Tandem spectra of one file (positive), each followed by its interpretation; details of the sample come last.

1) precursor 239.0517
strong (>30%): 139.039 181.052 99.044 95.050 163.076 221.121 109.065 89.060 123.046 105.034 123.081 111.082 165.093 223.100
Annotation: By mass alone: 139.039 C7H7O3+, 99.044 C5H7O2+, 95.050 C6H7O+. Eluted at 97 s.

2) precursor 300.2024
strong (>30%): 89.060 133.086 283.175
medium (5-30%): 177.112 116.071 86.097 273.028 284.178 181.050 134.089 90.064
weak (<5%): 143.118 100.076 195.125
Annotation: Fragment formulas: 283.175 C12H27O7+, 133.086 C6H13O3+, 89.060 C4H9O2+. Likely Hexaethylene glycol, OCCOCCOCCOCCOCCOCCO (C12H26O7, [M+NH4]+). Likely class: Organooxygen compounds. Eluted at 97 s.
Possible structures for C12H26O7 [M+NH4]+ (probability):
Hexaethylene glycol, OCCOCCOCCOCCOCCOCCO, p=0.90
other, p=0.10

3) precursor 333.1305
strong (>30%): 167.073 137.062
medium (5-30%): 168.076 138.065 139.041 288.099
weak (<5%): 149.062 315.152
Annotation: Composition C16H22NaO6+; not identified further. This ion alone may not settle the call. Some main peaks are unassigned, so the spectrum may be mixed. Eluted at 103 s.

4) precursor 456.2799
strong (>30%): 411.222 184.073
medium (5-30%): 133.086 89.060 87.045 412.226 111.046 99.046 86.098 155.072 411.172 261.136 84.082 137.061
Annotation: Neutral losses: C2H7N to 411.222. By mass alone: 133.086 C6H13O3+, 89.060 C4H9O2+, 87.045 C4H7O2+. Eluted at 121 s.

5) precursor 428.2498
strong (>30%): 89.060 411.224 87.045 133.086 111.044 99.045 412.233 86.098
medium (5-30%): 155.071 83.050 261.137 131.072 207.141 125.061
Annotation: Neutral losses: NH3 to 411.224. By mass alone: 133.086 C6H13O3+, 111.044 C6H7O2+, 89.060 C4H9O2+. Eluted at 121 s.

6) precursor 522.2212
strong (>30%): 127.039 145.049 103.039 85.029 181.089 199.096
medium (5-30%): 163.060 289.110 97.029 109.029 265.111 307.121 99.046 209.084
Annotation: By mass alone: 127.039 C6H7O3+, 103.039 C4H7O3+, 85.029 C4H5O2+. Eluted at 123 s.

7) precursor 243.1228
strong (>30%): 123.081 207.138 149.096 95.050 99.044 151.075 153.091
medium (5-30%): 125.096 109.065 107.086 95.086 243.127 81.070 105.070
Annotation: Neutral losses: C6H10O5 to 81.070. By mass alone: 149.096 C10H13O+, 123.081 C8H11O+, 95.050 C6H7O+. Eluted at 126 s.

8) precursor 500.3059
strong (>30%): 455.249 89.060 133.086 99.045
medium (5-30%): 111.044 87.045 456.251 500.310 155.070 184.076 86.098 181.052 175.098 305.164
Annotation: Neutral losses: C2H7N to 455.249. Assigned ions: 455.249 C20H39O11+, 133.086 C6H13O3+, 99.045 C5H7O2+, 89.060 C4H9O2+. Ion formula probably C22H46NO11+. Eluted at 129 s.
Possible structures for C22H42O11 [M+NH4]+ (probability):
CCOCCOCCOCCOC1COC2C(OCCOCCOCCOCCO)COC12 (in silico), p=0.12
other, p=0.88

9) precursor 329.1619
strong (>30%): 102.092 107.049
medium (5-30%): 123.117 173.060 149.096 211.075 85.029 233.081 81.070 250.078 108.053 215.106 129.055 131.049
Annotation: By mass alone: 123.117 C9H15+, 107.049 C7H7O+, 102.092 C5H12NO+. Tentative formulas, best first: C17H21N4O3+ (96% of fragment height). Eluted at 133 s.

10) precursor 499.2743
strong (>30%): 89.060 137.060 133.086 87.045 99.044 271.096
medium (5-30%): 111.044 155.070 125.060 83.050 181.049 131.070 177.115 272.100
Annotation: Peaks explained: 137.060 C8H9O2+, 133.086 C6H13O3+, 89.060 C4H9O2+, 87.045 C4H7O2+. Likely formula C22H42O12 ([M+H]+, ion C22H43O12+). Eluted at 135 s.
Possible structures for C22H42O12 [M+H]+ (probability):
OCCOCCOCCOCCOC1COC2C(OCCOCCOCCOCCO)COC12, p=0.43
O=C(CCCCC(=O)OCCOCCOCCOCCO)OCCOCCOCCOCCO, p=0.11
other, p=0.46

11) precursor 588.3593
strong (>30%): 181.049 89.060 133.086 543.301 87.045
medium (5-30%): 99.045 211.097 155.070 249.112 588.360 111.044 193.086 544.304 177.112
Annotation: Neutral losses: C2H7N to 543.301. Likely formula C26H50O13 ([M+NH4]+, ion C26H54NO13+). Eluted at 141 s.

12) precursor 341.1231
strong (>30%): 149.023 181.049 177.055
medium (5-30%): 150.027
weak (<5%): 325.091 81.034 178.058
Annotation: Tentative formulas, best first: C16H21O8+ (87% of fragment height). The first would be C16H20O8 as [M+H]+. Assuming C16H21O8+: fragment formulas: 325.091 C15H17O8+, 181.049 C9H9O4+, 177.055 C10H9O3+, 149.023 C8H5O3+. Eluted at 150 s.

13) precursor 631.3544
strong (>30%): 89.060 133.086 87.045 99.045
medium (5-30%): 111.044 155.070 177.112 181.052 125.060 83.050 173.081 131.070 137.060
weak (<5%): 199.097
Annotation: Main product ions: 155.070 C8H11O3+, 133.086 C6H13O3+, 111.044 C6H7O2+, 99.045 C5H7O2+, 89.060 C4H9O2+, 87.045 C4H7O2+. Likely formula C28H54O15 ([M+H]+, ion C28H55O15+). Eluted at 150 s.
Possible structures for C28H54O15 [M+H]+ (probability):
OCCOCCOCCOCCOCCOCCOC1COC2C(OCCOCCOCCOCCOCCO)COC12 (in silico), p=0.17
other, p=0.83

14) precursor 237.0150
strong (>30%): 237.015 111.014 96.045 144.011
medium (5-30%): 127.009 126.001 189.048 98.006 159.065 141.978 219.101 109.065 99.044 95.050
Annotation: Fragment formulas: 189.048 C10H9N2S+, 141.978 C5H4NS2+, 126.001 C5H4NOS+, 98.006 C4H4NS+, 96.045 C5H6NO+, 95.050 C6H7O+. Ion formula probably C10H9N2OS2+. Eluted at 156 s.
Possible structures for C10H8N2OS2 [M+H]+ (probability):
1-oxido-2-(pyridin-2-yldisulfanyl)pyridin-1-ium, [O-][n+]1ccccc1SSc1ccccn1, p=0.16
2-pyridin-2-ylsulfinylsulfanylpyridine, [O-][S+](Sc1ccccn1)c1ccccn1, p=0.07
other, p=0.77

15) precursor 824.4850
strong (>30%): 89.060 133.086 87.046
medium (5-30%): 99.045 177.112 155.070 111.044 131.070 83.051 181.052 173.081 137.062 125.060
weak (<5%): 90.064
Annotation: Ion formula probably C36H74NO19+. Eluted at 165 s.
Possible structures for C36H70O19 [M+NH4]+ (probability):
OCCOCCOCCOCCOCCOCCOCCOCCOC1COC2C(OCCOCCOCCOCCOCCOCCOCCO)COC12 (in silico), p=0.09
OCCOCCOCCOCCOCCOCCOCCOCCOCCOC1COC2C(OCCOCCOCCOCCOCCOCCO)COC12 (in silico), p=0.03
other, p=0.88

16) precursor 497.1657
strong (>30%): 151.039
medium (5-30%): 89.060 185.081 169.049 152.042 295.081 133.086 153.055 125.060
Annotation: Fragments: 185.081 C9H13O4+, 151.039 C8H7O3+, 89.060 C4H9O2+. [M+H]+ of C23H28O12; a weak lead is COc1cc(C(=O)OCC2OC(Oc3cc(OC)c(OC)c(OC)c3)C(O)C(O)C2O)ccc1O or something close to it. Likely class: Tannins. Eluted at 180 s.
Possible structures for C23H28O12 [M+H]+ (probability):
COc1cc(C(=O)OCC2OC(Oc3cc(OC)c(OC)c(OC)c3)C(O)C(O)C2O)ccc1O, p=0.52
other, p=0.48

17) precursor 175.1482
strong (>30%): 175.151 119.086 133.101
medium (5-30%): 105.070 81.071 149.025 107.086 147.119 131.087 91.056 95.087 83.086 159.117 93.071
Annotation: Neutral losses: C3H6 to 133.101, C4H8 to 119.086, C5H8 to 107.086. Tentative formulas, best first: C13H19+ (47% of fragment height). Assuming C13H19+: peaks explained: 133.101 C10H13+, 119.086 C9H11+, 107.086 C8H11+, 105.070 C8H9+, 83.086 C6H11+, 81.071 C6H9+. Eluted at 197 s.

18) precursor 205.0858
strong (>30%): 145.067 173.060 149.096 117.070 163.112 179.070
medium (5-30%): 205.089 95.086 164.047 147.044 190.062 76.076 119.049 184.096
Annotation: Neutral losses: CH4O to 173.060. Main product ions: 173.060 C11H9O2+, 149.096 C10H13O+, 117.070 C9H9+. Composition C12H13O3+; not identified further. Eluted at 200 s.

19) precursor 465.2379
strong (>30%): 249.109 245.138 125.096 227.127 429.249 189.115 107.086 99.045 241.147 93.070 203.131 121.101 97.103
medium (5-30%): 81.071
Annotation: By mass alone: 125.096 C8H13O+, 107.086 C8H11+, 99.045 C5H7O2+. Eluted at 255 s.

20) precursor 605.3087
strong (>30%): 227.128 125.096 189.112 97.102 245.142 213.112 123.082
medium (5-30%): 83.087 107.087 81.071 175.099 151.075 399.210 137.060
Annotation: By mass alone: 125.096 C8H13O+, 97.102 C7H13+. Eluted at 256 s.

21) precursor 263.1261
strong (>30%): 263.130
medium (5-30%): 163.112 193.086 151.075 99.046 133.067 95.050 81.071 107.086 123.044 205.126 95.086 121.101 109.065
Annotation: By mass alone: 107.086 C8H11+, 95.050 C6H7O+, 81.071 C6H9+. Eluted at 257 s.

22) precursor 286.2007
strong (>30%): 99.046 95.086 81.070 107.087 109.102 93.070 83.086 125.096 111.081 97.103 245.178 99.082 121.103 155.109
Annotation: Composition C15H28NO4+; not identified further. This scan alone may not settle the call. Eluted at 259 s.

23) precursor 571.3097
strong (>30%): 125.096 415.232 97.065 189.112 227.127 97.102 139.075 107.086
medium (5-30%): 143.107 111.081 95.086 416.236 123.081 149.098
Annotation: By mass alone: 125.096 C8H13O+, 97.102 C7H13+, 97.065 C6H9O+. Eluted at 261 s.

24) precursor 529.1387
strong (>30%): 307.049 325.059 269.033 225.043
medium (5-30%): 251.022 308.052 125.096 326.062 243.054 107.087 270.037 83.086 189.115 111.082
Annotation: By mass alone: 125.096 C8H13O+, 83.086 C6H11+. Eluted at 267 s.

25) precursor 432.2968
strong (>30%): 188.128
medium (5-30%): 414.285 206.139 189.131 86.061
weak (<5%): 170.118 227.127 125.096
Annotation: Tentative formulas, best first: C22H42NO7+ (84% of fragment height). The first would be C22H41NO7 as [M+H]+. Assuming C22H42NO7+: fragments: 414.285 C22H40NO6+, 227.127 C12H19O4+, 206.139 C9H20NO4+, 188.128 C9H18NO3+, 170.118 C9H16NO2+, 86.061 C4H8NO+. Eluted at 270 s.

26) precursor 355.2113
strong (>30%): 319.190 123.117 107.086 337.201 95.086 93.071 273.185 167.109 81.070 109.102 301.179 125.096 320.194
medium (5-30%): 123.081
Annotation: Neutral losses: H2O to 337.201, 2 H2O to 319.190, 3 H2O to 301.179. By mass alone: 123.117 C9H15+, 107.086 C8H11+, 95.086 C7H11+. Eluted at 273 s.

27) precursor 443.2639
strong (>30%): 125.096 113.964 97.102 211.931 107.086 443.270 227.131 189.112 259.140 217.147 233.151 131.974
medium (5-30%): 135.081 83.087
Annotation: Assigned ions: 125.096 C8H13O+, 107.086 C8H11+, 97.102 C7H13+. Ion formula probably C23H39O8+. Eluted at 292 s.

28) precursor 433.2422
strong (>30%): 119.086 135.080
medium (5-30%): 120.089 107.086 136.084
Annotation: By mass alone: 135.080 C9H11O+, 119.086 C9H11+, 107.086 C8H11+. Tentative formulas, best first: C20H34N4NaO5+ (92% of fragment height). Eluted at 293 s.

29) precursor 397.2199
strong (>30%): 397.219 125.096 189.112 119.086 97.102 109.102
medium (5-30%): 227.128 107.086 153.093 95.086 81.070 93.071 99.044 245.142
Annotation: By mass alone: 125.096 C8H13O+, 119.086 C9H11+, 97.102 C7H13+. Tentative formulas, best first: C19H34NaO7+ (80% of fragment height). Eluted at 294 s.

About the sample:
Organism: Homo sapiens
Mass spectrometer: Q Exactive
Preparation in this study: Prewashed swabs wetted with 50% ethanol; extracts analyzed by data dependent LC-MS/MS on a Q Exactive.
Material: skin and surface swab
Extract: 50% ethanol swab
Title: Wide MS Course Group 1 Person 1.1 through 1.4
